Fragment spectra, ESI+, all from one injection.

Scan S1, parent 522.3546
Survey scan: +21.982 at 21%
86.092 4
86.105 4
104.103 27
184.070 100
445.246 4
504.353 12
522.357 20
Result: Composition C26H53NO7P+; not identified further. This scan alone may not settle the call. It comes off at 139 s.

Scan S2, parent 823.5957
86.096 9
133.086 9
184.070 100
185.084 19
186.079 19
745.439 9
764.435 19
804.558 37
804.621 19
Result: Best ion formula, uncertain: C46H84N2O8P+. It comes off at 140 s.

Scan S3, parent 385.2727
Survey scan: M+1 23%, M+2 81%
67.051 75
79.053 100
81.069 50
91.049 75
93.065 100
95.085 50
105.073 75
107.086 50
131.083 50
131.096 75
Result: Composition C25H37O3+; not identified further. This scan alone may not settle the call. Some main peaks are unassigned, so the spectrum may be mixed. It comes off at 141 s.

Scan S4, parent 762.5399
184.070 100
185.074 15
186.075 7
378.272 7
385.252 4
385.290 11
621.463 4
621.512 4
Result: Best ion formula, uncertain: C44H77NO7P+. It comes off at 140 s.

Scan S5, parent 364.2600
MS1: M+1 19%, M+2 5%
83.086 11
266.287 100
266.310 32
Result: Best ion formula, uncertain: C18H39NO4P+. Some main peaks are unassigned, so the spectrum may be mixed. It comes off at 140 s.

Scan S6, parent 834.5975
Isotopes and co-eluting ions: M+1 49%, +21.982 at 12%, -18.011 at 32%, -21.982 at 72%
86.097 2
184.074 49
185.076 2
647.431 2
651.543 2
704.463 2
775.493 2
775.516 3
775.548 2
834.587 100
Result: Likely the lipid PC 40:6 (C48H84NO8P, [M+H]+). It comes off at 140 s.
Assigned peaks: 86.097 C5H12N+ | 704.463 C40H67NO7P+

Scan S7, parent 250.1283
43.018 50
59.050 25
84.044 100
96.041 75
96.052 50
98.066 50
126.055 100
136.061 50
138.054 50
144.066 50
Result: Best ion formula, uncertain: C10H20NO6+. The spectrum may be mixed. It comes off at 137 s.
Assigned peaks: 43.018 C2H3O+ | 59.050 C3H7O+ | 84.044 C4H6NO+ | 126.055 C6H8NO2+ | 136.061 C4H10NO4+ | 138.054 C7H8NO2+ | 144.066 C6H10NO3+
Ranked candidates for C10H19NO6 [M+H]+: CCCC(=O)NC1C(O)OC(CO)C(O)C1O, p=9% | CCOC1OC(CO)C(O)C(O)C1NC(C)=O, p=5% | COC1OC(CO)C(O)C(OC)C1NC(C)=O, p=5% | CC(C)C(=O)NC1C(O)OC(CO)C(O)C1O (in silico), p=3% | none of these, p=78%

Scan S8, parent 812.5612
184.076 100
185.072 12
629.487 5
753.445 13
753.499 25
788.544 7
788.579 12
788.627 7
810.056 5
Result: Best ion formula, uncertain: C46H80NNaO7P+. Class: Glycerophospholipids. Another ion of the same compound would help confirm this. The spectrum may be mixed. It comes off at 139 s.
Assigned peaks: 184.076 C12H10NO+

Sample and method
Sample origin: Homo sapiens
Acquired on: ABI Sciex 6600 TripleTOF
Genotype: wild type
Strain: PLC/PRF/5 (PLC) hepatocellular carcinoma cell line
Material: Cultured cells
Run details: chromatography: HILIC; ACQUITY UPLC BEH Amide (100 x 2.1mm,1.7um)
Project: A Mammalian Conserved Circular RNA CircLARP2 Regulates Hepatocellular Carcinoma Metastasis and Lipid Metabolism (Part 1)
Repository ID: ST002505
